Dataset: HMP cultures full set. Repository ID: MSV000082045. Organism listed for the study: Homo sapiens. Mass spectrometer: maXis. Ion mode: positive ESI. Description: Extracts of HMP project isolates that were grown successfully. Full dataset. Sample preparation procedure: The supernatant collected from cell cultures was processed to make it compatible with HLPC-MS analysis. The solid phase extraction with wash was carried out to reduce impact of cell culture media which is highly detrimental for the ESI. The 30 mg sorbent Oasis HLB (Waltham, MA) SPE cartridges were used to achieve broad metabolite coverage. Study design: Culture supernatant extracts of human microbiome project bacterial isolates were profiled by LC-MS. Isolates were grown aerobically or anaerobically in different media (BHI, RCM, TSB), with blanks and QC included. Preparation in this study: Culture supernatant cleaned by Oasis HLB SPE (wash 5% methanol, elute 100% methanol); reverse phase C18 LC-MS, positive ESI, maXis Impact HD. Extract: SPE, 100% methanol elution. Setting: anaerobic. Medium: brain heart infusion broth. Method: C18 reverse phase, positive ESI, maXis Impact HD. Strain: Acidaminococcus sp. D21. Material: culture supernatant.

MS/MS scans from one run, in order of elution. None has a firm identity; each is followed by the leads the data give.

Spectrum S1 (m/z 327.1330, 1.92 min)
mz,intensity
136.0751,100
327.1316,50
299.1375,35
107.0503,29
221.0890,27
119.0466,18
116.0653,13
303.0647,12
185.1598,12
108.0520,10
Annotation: Likely formula C18H18N2O4 ([M+H]+, ion C18H19N2O4+). A better scan would help confirm this. Confidence 0.80.
Ranked candidates for C18H18N2O4 [M+H]+: O=C1NC(Cc2ccc(O)cc2)C(=O)NC1Cc1ccc(O)cc1, p=35%; not listed, p=65%
Peak assignments: m/z 327.1316 C18H19N2O4+ (precursor); m/z 299.1375 C17H19N2O3+ (loss of CO); m/z 136.0751 C8H10NO+

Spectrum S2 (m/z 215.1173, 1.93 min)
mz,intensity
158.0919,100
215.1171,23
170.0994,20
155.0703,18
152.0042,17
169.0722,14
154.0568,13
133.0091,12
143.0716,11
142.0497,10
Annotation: Ion formula probably C13H15N2O+. Much of the strong signal is not assigned to this ion.

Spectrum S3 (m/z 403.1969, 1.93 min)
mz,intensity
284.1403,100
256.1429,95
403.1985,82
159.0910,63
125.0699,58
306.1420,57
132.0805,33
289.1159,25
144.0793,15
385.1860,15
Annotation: Tentatively CC(O)C(NC(=O)C(Cc1c[nH]c2ccccc12)NC(=O)C1CCCN1)C(=O)O or a related isomer (C20H26N4O5, [M+H]+). Class: Carboxylic acids and derivatives. Confidence 0.66.
Ranked candidates for C20H26N4O5 [M+H]+: CC(O)C(NC(=O)C(Cc1c[nH]c2ccccc12)NC(=O)C1CCCN1)C(=O)O, p=66%; not listed, p=34%
Peak assignments: m/z 403.1985 C20H27N4O5+ (precursor); m/z 385.1860 C20H25N4O4+ (loss of H2O); m/z 306.1420 C15H20N3O4+ (loss of C5H7NO); m/z 289.1159 C15H17N2O4+; m/z 256.1429 C15H18N3O+; m/z 159.0910 C10H11N2+; m/z 144.0793 C10H10N+; m/z 132.0805 C9H10N+; m/z 125.0699 C6H9N2O+

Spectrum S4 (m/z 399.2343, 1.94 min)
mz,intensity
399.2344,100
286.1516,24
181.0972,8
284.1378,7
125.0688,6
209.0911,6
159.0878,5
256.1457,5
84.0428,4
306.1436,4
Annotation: Likely formula C17H30N6O5 ([M+H]+, ion C17H31N6O5+). Confidence 0.76.
Peak assignments: m/z 399.2344 C17H31N6O5+ (precursor); m/z 306.1436 C15H20N3O4+ (loss of C2H11N3O); m/z 284.1378 C16H18N3O2+; m/z 256.1457 C15H18N3O+; m/z 209.0911 C10H13N2O3+; m/z 181.0972 C9H13N2O2+; m/z 159.0878 C5H11N4O2+

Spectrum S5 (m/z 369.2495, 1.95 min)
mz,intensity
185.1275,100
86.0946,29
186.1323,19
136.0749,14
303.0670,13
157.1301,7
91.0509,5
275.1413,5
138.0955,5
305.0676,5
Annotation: Ion formula probably C18H33N4O4+. Confidence 0.84.
Peak assignments: m/z 185.1275 C9H17N2O2+; m/z 136.0749 C8H10NO+; m/z 91.0509 C2H7N2O2+

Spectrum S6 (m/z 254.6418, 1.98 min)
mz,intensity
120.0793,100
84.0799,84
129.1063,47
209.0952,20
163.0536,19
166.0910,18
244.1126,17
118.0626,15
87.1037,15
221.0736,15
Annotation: Formula: undetermined. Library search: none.

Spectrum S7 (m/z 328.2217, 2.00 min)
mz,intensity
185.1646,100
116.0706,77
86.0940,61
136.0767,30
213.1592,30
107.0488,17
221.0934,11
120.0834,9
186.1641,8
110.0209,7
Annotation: Likely formula C16H29N3O4 ([M+H]+, ion C16H30N3O4+). A better scan would help confirm this. Confidence 0.93.
Ranked candidates for C16H29N3O4 [M+H]+: Val-Leu-Pro, CC(C)CC(NC(=O)C(N)C(C)C)C(=O)N1CCCC1C(=O)O, p=4%; Val-Ile-Pro, CCC(C)C(NC(=O)C(N)C(C)C)C(=O)N1CCCC1C(=O)O, p=4%; Ile-Val-Pro, CCC(C)C(N)C(=O)NC(C(=O)N1CCCC1C(=O)O)C(C)C, p=4%; Leu-Val-Pro, CC(C)CC(N)C(=O)NC(C(=O)N1CCCC1C(=O)O)C(C)C, p=3%; not listed, p=85%
Peak assignments: m/z 213.1592 C11H21N2O2+; m/z 185.1646 C10H21N2O+; m/z 116.0706 C5H10NO2+; m/z 107.0488 C7H7O+

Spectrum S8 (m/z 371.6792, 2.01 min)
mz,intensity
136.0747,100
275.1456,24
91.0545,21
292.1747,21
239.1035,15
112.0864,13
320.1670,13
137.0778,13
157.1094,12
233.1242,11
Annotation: Fragments with one fitting formula: 91.0545 C7H7+. Commonly read as 91.0545 (benzyl or tropylium), though other structures fit. Formula: undetermined. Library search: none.

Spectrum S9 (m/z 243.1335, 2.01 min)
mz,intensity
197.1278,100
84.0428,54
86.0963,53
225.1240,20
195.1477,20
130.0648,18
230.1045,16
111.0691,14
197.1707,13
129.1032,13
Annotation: Likely formula C11H18N2O4 ([M+H]+, ion C11H19N2O4+). A better scan would help confirm this. Confidence 0.79.
Ranked candidates for C11H18N2O4 [M+H]+: Pyroglutamylleucine, CC(C)CC(NC(=O)C1CCC(=O)N1)C(=O)O, p=18%; PyroglutamylIsoleucine, CCC(C)C(NC(=O)C1CCC(=O)N1)C(=O)O, p=5%; not listed, p=77%
Peak assignments: m/z 225.1240 C11H17N2O3+ (loss of H2O); m/z 197.1278 C10H17N2O2+ (loss of CH2O2); m/z 130.0648 C9H8N+; m/z 86.0963 C5H12N+

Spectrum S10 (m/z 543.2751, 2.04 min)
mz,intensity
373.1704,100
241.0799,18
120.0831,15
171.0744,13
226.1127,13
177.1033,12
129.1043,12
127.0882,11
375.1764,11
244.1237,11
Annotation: Likely formula C23H38N6O9 ([M+H]+, ion C23H39N6O9+). A better scan would help confirm this. Confidence 0.89.
Peak assignments: m/z 373.1704 C15H25N4O7+; m/z 244.1237 C5H18N5O6+; m/z 226.1127 C5H16N5O5+; m/z 171.0744 C5H9N5O2+•

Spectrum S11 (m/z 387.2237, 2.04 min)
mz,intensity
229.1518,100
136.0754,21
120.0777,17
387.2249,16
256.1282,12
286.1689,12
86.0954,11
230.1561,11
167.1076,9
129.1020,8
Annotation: Ion formula probably C17H31N4O6+.

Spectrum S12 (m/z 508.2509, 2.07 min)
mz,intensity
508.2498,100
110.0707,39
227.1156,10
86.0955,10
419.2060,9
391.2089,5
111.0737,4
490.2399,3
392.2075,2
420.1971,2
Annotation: Likely formula C22H33N7O7 ([M+H]+, ion C22H34N7O7+). Confidence 0.90.
Ranked candidates for C22H33N7O7 [M+H]+: CC(C)CC(NC(=O)CNC(=O)C1CCC(=O)N1)C(=O)NC(Cc1cnc[nH]1)C(=O)NC(C)C(=O)O (in silico), p=7%; CCC(C)C(NC(=O)CNC(=O)C1CCC(=O)N1)C(=O)NC(Cc1cnc[nH]1)C(=O)NC(C)C(=O)O (in silico), p=5%; not listed, p=88%
Peak assignments: m/z 508.2498 C22H34N7O7+ (precursor); m/z 490.2399 C22H32N7O6+ (loss of H2O); m/z 420.1971 C18H26N7O5+ (loss of C4H8O2); m/z 391.2089 C18H27N6O4+; m/z 110.0707 C5H8N3+; m/z 86.0955 C5H12N+

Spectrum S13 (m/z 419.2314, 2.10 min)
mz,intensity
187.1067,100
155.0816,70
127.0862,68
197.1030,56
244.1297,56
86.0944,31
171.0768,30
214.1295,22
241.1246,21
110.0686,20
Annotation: Formula: undetermined. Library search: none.

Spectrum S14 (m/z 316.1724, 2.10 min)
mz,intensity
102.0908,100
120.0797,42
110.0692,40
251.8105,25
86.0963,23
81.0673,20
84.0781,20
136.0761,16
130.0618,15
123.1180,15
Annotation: Fragments with one fitting formula: 136.0761 C8H10NO+, 86.0963 C5H12N+. Commonly read as 136.0761 (tyrosine immonium), 86.0963 (leucine or isoleucine immonium), though other structures fit. Formula: undetermined. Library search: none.

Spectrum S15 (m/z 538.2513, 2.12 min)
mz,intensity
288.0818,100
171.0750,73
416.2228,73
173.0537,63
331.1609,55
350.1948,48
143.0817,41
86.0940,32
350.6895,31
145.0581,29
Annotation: Formula: undetermined. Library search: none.

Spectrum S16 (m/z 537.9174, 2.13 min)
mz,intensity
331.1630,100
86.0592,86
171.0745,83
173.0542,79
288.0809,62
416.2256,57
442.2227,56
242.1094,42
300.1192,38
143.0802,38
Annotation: Fragments with one fitting formula: 173.0542 C6H9N2O4+, 86.0592 C4H8NO+. Formula: undetermined. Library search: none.

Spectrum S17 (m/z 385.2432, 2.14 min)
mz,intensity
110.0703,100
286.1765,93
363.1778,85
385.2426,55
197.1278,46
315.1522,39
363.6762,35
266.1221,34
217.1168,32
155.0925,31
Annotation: Likely formula C18H32N4O5 ([M+H]+, ion C18H33N4O5+). A better scan would help confirm this. Confidence 0.89.
Ranked candidates for C18H32N4O5 [M+H]+: CC(C)CC(NC(=O)C1CCCN1C(=O)C(N)C(C)C)C(=O)NCC(=O)O (in silico), p=5%; CCC(C)C(NC(=O)C1CCCN1C(=O)C(N)C(C)C)C(=O)NCC(=O)O (in silico), p=5%; not listed, p=90%
Peak assignments: m/z 385.2426 C18H33N4O5+ (precursor); m/z 286.1765 C13H24N3O4+ (loss of C5H9NO); m/z 217.1168 C9H17N2O4+; m/z 197.1278 C10H17N2O2+; m/z 155.0925 C6H11N4O+; m/z 110.0703 C5H8N3+

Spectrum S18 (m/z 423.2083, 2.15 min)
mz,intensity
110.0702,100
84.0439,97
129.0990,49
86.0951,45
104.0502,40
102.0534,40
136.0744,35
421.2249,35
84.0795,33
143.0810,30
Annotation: Fragments with one fitting formula: 104.0502 C7H6N+, 102.0534 C4H8NO2+, 86.0951 C5H12N+, 84.0795 C5H10N+, 84.0439 C4H6NO+. Commonly read as 86.0951 (leucine or isoleucine immonium), 84.0795 (lysine or pipecolate immonium), 84.0439 (glutamate or glutamine fragment), though other structures fit. Formula: undetermined. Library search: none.

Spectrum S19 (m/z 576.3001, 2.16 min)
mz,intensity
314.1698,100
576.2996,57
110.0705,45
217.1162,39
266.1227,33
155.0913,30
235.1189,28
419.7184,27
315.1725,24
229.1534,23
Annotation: Ion formula probably C28H42N5O8+. A better scan would help confirm this. Confidence 0.58.
Peak assignments: m/z 576.2996 C28H42N5O8+ (precursor); m/z 314.1698 C14H24N3O5+; m/z 235.1189 C11H15N4O2+; m/z 229.1534 C11H21N2O3+; m/z 155.0913 C6H11N4O+; m/z 110.0705 C5H8N3+

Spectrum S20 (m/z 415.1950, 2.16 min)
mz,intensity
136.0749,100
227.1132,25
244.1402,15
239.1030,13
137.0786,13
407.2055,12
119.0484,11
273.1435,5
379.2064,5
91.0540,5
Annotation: Ion formula probably C21H27N4O5+. A better scan would help confirm this. Confidence 0.72.
Peak assignments: m/z 273.1435 C12H21N2O5+; m/z 239.1030 C11H15N2O4+; m/z 227.1132 C9H15N4O3+; m/z 136.0749 C8H10NO+; m/z 119.0484 C8H7O+; m/z 91.0540 C7H7+

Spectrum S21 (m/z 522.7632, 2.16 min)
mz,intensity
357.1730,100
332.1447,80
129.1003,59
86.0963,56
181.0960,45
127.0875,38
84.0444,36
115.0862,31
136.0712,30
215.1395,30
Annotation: Fragments with one fitting formula: 115.0862 C5H11N2O+, 86.0963 C5H12N+, 84.0444 C4H6NO+. Commonly read as 86.0963 (leucine or isoleucine immonium), 84.0444 (glutamate or glutamine fragment), though other structures fit. Formula: undetermined. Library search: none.

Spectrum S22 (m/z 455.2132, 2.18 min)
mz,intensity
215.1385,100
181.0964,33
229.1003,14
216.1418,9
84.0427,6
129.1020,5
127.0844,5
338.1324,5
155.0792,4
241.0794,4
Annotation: Likely formula C20H30N4O8 ([M+H]+, ion C20H31N4O8+). Confidence 0.83.
Ranked candidates for C20H30N4O8 [M+H]+: CC(C)C(NC(=O)C1CCCN1C(=O)C(CCC(=O)O)NC(=O)C1CCC(=O)N1)C(=O)O (in silico), p=21%; not listed, p=79%
Peak assignments: m/z 338.1324 C15H20N3O6+; m/z 241.0794 C10H13N2O5+; m/z 229.1003 C18H13+; m/z 215.1385 C10H19N2O3+; m/z 181.0964 C9H13N2O2+; m/z 129.1020 C6H13N2O+

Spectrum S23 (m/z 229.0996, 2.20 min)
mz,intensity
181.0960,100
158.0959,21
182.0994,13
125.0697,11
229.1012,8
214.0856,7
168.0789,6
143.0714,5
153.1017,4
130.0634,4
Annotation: Tentatively cyclo(methionylpropyl), CSCCC1NC(=O)C2CCCN2C1=O or a related isomer (C10H16N2O2S, [M+H]+). Class: Carboxylic acids and derivatives. Confidence 0.63.
Ranked candidates for C10H16N2O2S [M+H]+: cyclo(methionylpropyl), CSCCC1NC(=O)C2CCCN2C1=O, p=63%; not listed, p=37%
Peak assignments: m/z 229.1012 C10H17N2O2S+ (precursor); m/z 181.0960 C9H13N2O2+ (loss of CH4S); m/z 153.1017 C8H13N2O+ (loss of C2H4OS); m/z 125.0697 C6H9N2O+

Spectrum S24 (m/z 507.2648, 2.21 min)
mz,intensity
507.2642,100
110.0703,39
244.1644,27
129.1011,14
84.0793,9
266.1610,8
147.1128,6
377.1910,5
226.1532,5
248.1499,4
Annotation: Fragments with one fitting formula: 84.0793 C5H10N+. Commonly read as 84.0793 (lysine or pipecolate immonium), though other structures fit. Formula: undetermined. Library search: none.

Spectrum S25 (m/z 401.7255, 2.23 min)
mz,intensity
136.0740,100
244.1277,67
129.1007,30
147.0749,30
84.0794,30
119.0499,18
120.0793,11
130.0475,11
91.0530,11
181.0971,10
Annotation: Fragments with one fitting formula: 147.0749 C5H11N2O3+, 84.0794 C5H10N+. Commonly read as 84.0794 (lysine or pipecolate immonium), though other structures fit. Formula: undetermined. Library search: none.

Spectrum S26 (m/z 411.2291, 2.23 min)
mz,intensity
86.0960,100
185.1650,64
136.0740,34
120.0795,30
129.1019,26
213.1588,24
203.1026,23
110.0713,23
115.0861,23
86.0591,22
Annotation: Fragments with one fitting formula: 115.0861 C5H11N2O+, 86.0960 C5H12N+, 86.0591 C4H8NO+. Commonly read as 86.0960 (leucine or isoleucine immonium), though other structures fit. Formula: undetermined. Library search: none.

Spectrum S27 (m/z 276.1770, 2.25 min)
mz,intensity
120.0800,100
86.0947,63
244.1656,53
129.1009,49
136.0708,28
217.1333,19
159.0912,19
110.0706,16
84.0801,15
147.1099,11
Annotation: Fragments with one fitting formula: 120.0800 C8H10N+, 84.0801 C5H10N+. Commonly read as 120.0800 (phenylalanine immonium), 84.0801 (lysine or pipecolate immonium), though other structures fit. Formula: undetermined. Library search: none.

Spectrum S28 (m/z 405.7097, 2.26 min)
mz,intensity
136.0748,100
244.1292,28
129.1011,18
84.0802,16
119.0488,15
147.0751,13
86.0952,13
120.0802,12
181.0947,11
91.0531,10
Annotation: Fragments with one fitting formula: 147.0751 C5H11N2O3+, 120.0802 C8H10N+, 86.0952 C5H12N+, 84.0802 C5H10N+. Commonly read as 84.0802 (lysine or pipecolate immonium), though other structures fit. Formula: undetermined. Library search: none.

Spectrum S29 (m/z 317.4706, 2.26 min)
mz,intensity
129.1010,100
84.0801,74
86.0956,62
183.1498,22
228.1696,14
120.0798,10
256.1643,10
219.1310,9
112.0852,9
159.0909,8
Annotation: Fragments with one fitting formula: 86.0956 C5H12N+, 84.0801 C5H10N+. Commonly read as 86.0956 (leucine or isoleucine immonium), 84.0801 (lysine or pipecolate immonium), though other structures fit. Formula: undetermined. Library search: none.

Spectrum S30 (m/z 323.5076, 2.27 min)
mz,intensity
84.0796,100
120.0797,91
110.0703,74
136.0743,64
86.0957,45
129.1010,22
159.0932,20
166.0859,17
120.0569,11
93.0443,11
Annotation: Fragments with one fitting formula: 93.0443 C5H5N2+, 86.0957 C5H12N+, 84.0796 C5H10N+. Commonly read as 86.0957 (leucine or isoleucine immonium), 84.0796 (lysine or pipecolate immonium), though other structures fit. Formula: undetermined. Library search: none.

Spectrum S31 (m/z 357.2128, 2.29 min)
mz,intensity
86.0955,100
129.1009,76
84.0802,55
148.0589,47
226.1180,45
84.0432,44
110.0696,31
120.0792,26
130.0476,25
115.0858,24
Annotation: Likely formula C16H28N4O5 ([M+H]+, ion C16H29N4O5+). Confidence 0.83.
Peak assignments: m/z 226.1180 C10H16N3O3+; m/z 129.1009 C6H13N2O+; m/z 120.0792 C8H10N+; m/z 115.0858 C5H11N2O+; m/z 86.0955 C5H12N+; m/z 84.0802 C5H10N+; m/z 84.0432 C4H6NO+

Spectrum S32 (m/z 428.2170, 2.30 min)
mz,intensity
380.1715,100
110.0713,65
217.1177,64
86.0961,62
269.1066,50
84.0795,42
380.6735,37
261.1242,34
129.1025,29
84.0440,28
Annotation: Fragments with one fitting formula: 129.1025 C6H13N2O+, 86.0961 C5H12N+, 84.0795 C5H10N+, 84.0440 C4H6NO+. Commonly read as 86.0961 (leucine or isoleucine immonium), 84.0795 (lysine or pipecolate immonium), 84.0440 (glutamate or glutamine fragment), though other structures fit. Formula: undetermined. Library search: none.

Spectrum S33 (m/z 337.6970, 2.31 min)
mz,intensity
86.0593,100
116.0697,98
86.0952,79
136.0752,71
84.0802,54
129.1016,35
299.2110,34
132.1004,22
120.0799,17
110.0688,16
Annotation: Fragments with one fitting formula: 116.0697 C5H10NO2+, 86.0952 C5H12N+, 86.0593 C4H8NO+, 84.0802 C5H10N+. Commonly read as 86.0952 (leucine or isoleucine immonium), 84.0802 (lysine or pipecolate immonium), though other structures fit. Formula: undetermined. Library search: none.

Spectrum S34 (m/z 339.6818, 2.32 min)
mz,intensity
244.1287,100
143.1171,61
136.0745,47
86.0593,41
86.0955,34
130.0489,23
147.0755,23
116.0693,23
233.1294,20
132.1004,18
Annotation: Fragments with one fitting formula: 116.0693 C5H10NO2+, 86.0955 C5H12N+, 86.0593 C4H8NO+. Commonly read as 86.0955 (leucine or isoleucine immonium), though other structures fit. Formula: undetermined. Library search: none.
